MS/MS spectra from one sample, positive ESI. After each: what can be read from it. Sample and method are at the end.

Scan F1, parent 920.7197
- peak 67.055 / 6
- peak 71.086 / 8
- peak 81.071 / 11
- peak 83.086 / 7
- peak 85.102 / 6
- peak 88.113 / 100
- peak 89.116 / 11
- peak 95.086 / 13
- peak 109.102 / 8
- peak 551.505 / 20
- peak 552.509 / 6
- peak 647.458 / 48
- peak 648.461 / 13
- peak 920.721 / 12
Small ions: 109.102 C8H13+, 95.086 C7H11+, 88.113 C5H14N+, 85.102 C6H13+, 83.086 C6H11+, 81.071 C6H9+, 71.086 C5H11+, 67.055 C5H7+. Retention 985 s.

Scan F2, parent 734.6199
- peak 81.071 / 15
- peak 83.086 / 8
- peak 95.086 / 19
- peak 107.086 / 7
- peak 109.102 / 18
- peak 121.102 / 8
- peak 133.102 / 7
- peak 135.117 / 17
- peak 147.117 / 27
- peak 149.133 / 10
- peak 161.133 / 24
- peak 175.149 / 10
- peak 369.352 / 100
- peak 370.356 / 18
Small ions: 121.102 C9H13+, 109.102 C8H13+, 107.086 C8H11+, 95.086 C7H11+, 83.086 C6H11+, 81.071 C6H9+. Retention 985 s.

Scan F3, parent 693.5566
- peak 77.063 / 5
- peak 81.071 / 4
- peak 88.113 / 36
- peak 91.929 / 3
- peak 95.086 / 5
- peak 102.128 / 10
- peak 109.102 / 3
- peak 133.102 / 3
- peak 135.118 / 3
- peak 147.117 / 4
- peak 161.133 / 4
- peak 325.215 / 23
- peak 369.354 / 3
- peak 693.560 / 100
Tentative composition C47H74NaO2+. Retention 985 s.

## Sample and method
Species: Homo sapiens
MS platform: Q-Exactive
Preparation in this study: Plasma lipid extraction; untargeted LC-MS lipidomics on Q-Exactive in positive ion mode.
Method: positive mode LC-MS, Q-Exactive
Material: plasma
Clinical group: normal control
Project: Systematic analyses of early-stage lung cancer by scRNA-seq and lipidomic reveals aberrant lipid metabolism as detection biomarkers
